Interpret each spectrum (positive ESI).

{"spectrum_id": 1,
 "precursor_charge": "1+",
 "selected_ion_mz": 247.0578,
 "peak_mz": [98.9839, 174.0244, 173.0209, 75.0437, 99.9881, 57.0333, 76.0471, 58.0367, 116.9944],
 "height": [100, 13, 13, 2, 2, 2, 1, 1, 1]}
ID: [M+H]+ of C6H15O8P, probably glycero-3-phospho-(1'-glycerol), O=P(O)(OCC(O)CO)OCC(O)CO. Retention 45 s.
Possible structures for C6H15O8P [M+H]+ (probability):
  glycero-3-phospho-(1'-glycerol), O=P(O)(OCC(O)CO)OCC(O)CO, p=71%
  O=P(O)(OCC(O)CO)OC(CO)CO, p=4%
  something else, p=25%

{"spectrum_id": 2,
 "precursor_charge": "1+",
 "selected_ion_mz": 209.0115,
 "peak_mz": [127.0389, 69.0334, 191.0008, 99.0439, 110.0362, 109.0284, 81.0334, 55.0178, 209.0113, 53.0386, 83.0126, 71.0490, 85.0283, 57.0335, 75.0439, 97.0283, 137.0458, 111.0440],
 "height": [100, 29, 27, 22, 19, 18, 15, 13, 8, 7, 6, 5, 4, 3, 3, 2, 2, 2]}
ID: Precursor loses H2O to 191.0008. Best ion formula, uncertain: C6H9O6S+. Retention 45 s.

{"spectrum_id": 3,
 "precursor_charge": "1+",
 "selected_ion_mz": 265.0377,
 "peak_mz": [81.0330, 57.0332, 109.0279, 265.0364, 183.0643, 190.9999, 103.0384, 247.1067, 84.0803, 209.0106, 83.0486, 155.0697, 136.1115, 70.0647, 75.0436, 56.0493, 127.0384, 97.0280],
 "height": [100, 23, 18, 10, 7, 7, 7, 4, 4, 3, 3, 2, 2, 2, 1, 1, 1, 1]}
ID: Best ion formula, uncertain: C9H13O7S+. Retention 42 s.

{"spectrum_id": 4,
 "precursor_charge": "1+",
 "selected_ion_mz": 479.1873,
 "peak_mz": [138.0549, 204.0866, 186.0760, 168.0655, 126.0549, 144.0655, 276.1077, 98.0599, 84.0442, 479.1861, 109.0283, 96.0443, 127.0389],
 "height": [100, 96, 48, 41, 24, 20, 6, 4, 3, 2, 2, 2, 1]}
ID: Likely (NAG)(NAM)-None, CC(=O)NC1C(OC2C(CO)OC(O)C(NC(C)=O)C2OC(C)C(=O)O)OC(CO)C(O)C1O or a close isomer (C19H32N2O13, [M+H-H2O]+). Class: Organooxygen compounds. Retention 44 s.
Possible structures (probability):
  (NAG)(NAM)-None, CC(=O)NC1C(OC2C(CO)OC(O)C(NC(C)=O)C2OC(C)C(=O)O)OC(CO)C(O)C1O as [M+H-H2O]+, p=48%
  (NAG)(anNAM)-None, CC(=O)NC1C(OC2C3COC(O3)C(NC(C)=O)C2OC(C)C(=O)O)OC(CO)C(O)C1O as [M+H]+, p=7%
  beta-MurNAc-(1->4)-GlcpNAc, CC(=O)NC1C(O)OC(CO)C(OC2OC(CO)C(O)C(OC(C)C(=O)O)C2NC(C)=O)C1O as [M+H-H2O]+, p=7%
  CC(=O)NC1C(OC(=O)C(C)OC2C(O)C(CO)OC(O)C2NC(C)=O)OC(CO)C(O)C1O as [M+H-H2O]+, p=3%
  something else, p=35%

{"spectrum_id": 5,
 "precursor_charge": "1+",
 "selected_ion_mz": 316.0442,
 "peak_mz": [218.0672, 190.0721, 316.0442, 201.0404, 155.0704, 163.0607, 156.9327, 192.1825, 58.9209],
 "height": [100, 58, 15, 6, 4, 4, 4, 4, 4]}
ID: Precursor loses H3PO4 to 218.0672. C9H11N5O6P+; most likely C9H10N5O6P as [M+H]+. No structure assigned. Class: Pteridines and derivatives. Retention 55 s.

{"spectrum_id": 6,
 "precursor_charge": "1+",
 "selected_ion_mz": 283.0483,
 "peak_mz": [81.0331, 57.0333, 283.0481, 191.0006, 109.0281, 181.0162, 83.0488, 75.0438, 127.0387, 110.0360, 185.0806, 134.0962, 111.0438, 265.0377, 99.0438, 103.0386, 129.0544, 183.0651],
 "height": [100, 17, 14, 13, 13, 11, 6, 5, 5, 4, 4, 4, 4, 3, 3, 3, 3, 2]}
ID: By mass alone: 109.0281 C6H5O2+, 83.0488 C5H7O+, 81.0331 C5H5O+, 75.0438 C3H7O2+, 57.0333 C3H5O+. Ranked ion formulas (unconfirmed): C9H15O8S+ (96% of fragment height); C12H12ClN2O4+ (93% of fragment height). The first would be C9H14O8S as [M+H]+. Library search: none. Retention 47 s.

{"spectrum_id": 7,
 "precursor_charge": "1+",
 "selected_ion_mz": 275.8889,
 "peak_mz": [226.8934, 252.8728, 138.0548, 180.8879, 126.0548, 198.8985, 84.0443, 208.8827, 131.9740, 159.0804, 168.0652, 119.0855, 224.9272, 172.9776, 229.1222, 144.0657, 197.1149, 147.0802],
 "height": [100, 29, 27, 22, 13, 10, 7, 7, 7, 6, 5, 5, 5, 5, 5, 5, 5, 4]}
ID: Reads as inorganic or metal-containing ion. This scan alone may not settle the call. Retention 54 s.

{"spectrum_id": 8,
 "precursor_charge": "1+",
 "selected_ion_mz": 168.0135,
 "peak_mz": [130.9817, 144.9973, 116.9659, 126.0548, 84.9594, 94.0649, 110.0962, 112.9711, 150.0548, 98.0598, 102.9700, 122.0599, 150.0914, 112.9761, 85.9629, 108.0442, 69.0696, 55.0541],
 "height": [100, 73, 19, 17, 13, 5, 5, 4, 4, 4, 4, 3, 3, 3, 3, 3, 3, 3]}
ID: No confident formula. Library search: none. Retention 51 s.

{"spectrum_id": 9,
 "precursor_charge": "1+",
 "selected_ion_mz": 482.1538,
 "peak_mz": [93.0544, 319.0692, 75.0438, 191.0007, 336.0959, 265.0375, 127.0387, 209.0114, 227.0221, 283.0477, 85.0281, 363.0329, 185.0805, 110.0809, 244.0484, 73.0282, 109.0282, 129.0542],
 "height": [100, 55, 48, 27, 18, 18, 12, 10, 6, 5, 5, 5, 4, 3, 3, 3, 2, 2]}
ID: Precursor loses C6H10O4 to 336.0959. By mass alone: 127.0387 C6H7O3+, 93.0544 C3H9O3+, 75.0438 C3H7O2+. Ranked ion formulas (unconfirmed): C15H32NO14S+ (89% of fragment height). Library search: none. Retention 48 s.

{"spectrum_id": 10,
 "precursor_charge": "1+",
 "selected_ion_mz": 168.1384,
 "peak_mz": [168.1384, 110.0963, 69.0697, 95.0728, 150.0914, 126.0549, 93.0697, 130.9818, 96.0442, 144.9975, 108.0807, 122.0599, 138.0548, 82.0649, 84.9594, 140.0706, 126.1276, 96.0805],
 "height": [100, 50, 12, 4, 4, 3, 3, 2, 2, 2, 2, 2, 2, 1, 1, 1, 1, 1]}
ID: Fragment formulas: 110.0963 C7H12N+, 93.0697 C7H9+, 69.0697 C5H9+. C10H18NO+; most likely C10H17NO as [M+H]+. No structure assigned. Retention 43 s.

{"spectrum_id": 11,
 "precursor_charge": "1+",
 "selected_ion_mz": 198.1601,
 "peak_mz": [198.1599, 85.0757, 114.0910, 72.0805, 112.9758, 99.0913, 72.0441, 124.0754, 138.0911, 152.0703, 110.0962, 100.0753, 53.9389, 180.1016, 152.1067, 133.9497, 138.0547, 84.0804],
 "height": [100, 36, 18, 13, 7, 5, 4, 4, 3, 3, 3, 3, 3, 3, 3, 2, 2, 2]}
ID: Fragments: 114.0910 C6H12NO+, 99.0913 C5H11N2+, 85.0757 C4H9N2+, 72.0805 C4H10N+. C10H20N3O+; most likely C10H19N3O as [M+H]+. No structure assigned. Retention 60 s.

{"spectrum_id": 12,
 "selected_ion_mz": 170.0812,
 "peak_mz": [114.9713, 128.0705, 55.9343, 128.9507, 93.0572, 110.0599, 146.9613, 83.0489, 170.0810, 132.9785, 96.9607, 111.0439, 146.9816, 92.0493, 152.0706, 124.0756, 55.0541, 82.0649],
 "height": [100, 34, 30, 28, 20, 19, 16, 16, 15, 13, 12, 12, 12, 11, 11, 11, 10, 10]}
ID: Precursor loses H2O to 152.0706, C2H2O to 128.0705, CH2O2 to 124.0756, C2H4O2 to 110.0599. Best ion formula, uncertain: C8H12NO3+. Retention 53 s.

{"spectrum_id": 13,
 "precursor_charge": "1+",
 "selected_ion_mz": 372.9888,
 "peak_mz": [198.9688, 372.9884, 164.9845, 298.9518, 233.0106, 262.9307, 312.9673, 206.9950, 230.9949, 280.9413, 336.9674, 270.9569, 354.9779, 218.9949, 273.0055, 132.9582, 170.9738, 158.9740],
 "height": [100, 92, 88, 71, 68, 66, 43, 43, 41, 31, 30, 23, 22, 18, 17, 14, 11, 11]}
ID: Reads as inorganic or metal-containing ion. Retention 45 s.

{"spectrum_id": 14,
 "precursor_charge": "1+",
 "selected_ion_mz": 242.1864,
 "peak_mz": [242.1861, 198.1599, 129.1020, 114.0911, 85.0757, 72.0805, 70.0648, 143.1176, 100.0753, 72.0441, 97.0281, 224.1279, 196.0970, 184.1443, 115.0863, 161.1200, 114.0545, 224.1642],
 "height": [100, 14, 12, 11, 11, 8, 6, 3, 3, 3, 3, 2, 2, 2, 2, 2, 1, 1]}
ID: By mass alone: 129.1020 C6H13N2O+, 114.0911 C6H12NO+, 85.0757 C4H9N2+, 72.0805 C4H10N+, 70.0648 C4H8N+. Often a marker: 70.0648 (proline immonium); isomers are possible. Ranked ion formulas (unconfirmed): C12H24N3O2+ (87% of fragment height). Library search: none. Retention 42 s.

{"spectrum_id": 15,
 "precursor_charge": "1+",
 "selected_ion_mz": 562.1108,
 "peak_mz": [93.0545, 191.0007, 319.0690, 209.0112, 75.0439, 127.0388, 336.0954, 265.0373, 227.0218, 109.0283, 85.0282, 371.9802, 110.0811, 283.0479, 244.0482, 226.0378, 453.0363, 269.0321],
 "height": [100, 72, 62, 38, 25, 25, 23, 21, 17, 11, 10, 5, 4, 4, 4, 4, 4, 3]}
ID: By mass alone: 127.0388 C6H7O3+, 109.0283 C6H5O2+, 93.0545 C3H9O3+, 85.0282 C4H5O2+, 75.0439 C3H7O2+. No confident formula. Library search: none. Retention 47 s.

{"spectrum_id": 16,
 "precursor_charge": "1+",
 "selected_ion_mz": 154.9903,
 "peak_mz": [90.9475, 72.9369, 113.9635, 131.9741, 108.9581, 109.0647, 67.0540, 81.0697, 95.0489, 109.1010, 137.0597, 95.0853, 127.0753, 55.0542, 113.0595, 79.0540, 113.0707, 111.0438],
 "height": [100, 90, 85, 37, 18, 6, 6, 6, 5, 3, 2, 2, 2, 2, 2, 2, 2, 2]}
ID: Reads as inorganic or metal-containing ion. Retention 52 s.

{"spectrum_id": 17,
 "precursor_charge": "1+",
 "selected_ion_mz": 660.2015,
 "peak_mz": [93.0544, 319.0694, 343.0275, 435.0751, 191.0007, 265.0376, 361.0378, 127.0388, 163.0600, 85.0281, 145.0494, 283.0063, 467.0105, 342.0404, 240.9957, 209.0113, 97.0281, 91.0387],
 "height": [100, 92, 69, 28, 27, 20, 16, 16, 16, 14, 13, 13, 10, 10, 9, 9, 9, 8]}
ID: By mass alone: 163.0600 C6H11O5+, 145.0494 C6H9O4+, 127.0388 C6H7O3+, 93.0544 C3H9O3+, 85.0281 C4H5O2+. Often a marker: 163.0600 (hexose oxonium); isomers are possible. No confident formula. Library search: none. Retention 46 s.

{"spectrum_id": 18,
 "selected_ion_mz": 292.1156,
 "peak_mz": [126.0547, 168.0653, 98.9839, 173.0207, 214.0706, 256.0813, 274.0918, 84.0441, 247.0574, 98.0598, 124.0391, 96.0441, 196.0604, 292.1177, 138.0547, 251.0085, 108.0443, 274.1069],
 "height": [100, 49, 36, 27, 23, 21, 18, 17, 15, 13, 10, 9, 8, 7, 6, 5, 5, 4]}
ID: Precursor loses C2H7N to 247.0574. By mass alone: 168.0653 C8H10NO3+, 126.0547 C6H8NO2+, 124.0391 C6H6NO2+, 98.0598 C5H8NO+, 84.0441 C4H6NO+. Often a marker: 84.0441 (glutamate or glutamine fragment); isomers are possible. Ranked ion formulas (unconfirmed): C8H23NO8P+ (64% of fragment height); C13H19NNaO5+ (83% of fragment height). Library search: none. Retention 48 s.

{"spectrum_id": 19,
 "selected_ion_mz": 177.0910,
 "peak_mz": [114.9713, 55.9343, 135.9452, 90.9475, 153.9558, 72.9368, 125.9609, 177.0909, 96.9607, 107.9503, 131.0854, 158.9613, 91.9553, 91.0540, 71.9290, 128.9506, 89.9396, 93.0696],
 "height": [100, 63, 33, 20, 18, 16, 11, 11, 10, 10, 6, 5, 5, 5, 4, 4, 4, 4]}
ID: The ion is C11H13O2+. Another ion of the same compound would help confirm this. Some main peaks are unassigned, so the spectrum may be mixed. Retention 57 s.

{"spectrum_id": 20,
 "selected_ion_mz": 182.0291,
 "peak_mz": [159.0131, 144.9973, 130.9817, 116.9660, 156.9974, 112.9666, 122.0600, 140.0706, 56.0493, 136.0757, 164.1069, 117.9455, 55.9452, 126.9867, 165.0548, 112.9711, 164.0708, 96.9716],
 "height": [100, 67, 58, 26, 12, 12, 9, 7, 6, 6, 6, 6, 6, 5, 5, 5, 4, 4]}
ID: Reads as inorganic or metal-containing ion. Retention 51 s.

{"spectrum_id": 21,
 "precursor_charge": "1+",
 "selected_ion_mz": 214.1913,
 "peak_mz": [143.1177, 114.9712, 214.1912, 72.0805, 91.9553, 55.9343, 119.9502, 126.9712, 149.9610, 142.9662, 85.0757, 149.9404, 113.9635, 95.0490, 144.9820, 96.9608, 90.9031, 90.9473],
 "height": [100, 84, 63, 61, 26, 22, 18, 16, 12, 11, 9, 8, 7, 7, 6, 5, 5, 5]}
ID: By mass alone: 143.1177 C7H15N2O+, 85.0757 C4H9N2+, 72.0805 C4H10N+. No confident formula. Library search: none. Retention 57 s.

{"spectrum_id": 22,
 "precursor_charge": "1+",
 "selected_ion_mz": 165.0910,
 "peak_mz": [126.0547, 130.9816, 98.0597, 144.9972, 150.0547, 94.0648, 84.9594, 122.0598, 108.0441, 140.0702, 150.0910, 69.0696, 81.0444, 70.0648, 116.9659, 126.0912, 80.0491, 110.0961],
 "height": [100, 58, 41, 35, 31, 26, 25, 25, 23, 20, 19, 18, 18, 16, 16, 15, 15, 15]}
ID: By mass alone: 122.0598 C7H8NO+, 108.0441 C6H6NO+, 98.0597 C5H8NO+, 94.0648 C6H8N+, 69.0696 C5H9+. No confident formula. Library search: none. Retention 58 s.

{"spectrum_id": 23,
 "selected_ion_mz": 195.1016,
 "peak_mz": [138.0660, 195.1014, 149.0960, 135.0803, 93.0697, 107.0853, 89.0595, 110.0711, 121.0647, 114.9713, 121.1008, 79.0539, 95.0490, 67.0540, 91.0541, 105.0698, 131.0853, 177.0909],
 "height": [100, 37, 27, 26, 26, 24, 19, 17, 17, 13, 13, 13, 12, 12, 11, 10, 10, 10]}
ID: Precursor loses CH2O2 to 149.0960, C2H4O2 to 135.0803, CH2O2 + H2O to 131.0853, C2H2O3 to 121.1008. C11H15O3+; most likely C11H14O3 as [M+H]+. No structure assigned. Retention 56 s.

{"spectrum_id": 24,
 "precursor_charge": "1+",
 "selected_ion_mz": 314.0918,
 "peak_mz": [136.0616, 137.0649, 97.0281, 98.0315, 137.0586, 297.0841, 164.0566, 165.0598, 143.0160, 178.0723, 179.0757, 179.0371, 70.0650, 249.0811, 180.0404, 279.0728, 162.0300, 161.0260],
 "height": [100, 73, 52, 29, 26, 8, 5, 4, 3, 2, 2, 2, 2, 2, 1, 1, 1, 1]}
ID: Likely 5'-Deoxy-5'-(methylsulfinyl)adenosine, C[S+]([O-])CC1OC(n2cnc3c(N)ncnc32)C(O)C1O or a close isomer (C11H15N5O4S, [M+H]+). Class: 5'-deoxyribonucleosides. Retention 60 s.
Possible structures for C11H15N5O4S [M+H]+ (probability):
  5'-Deoxy-5'-(methylsulfinyl)adenosine, C[S+]([O-])CC1OC(n2cnc3c(N)ncnc32)C(O)C1O, p=36%
  something else, p=64%

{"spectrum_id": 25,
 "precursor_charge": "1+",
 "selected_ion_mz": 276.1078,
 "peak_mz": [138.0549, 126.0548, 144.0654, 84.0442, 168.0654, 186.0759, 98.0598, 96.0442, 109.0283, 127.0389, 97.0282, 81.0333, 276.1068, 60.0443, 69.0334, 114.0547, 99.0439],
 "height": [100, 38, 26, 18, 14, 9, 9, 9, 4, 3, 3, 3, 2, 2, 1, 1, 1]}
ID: Precursor loses C5H8O4 to 144.0654. [M+H-H2O]+ of C11H19NO8, probably N-Acetylmuramic Acid, CC(=O)NC1C(O)OC(CO)C(O)C1OC(C)C(=O)O. Class: Organooxygen compounds. Retention 43 s.
Possible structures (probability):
  N-Acetylmuramic Acid, CC(=O)NC1C(O)OC(CO)C(O)C1OC(C)C(=O)O as [M+H-H2O]+, p=77%
  CC(O)=NC1C2OCC(O2)C(O)C1OC(C)C(=O)O as [M+H]+, p=13%
  something else, p=10%

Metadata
MS platform: Orbitrap Fusion Lumos
Material: algal extract
Method: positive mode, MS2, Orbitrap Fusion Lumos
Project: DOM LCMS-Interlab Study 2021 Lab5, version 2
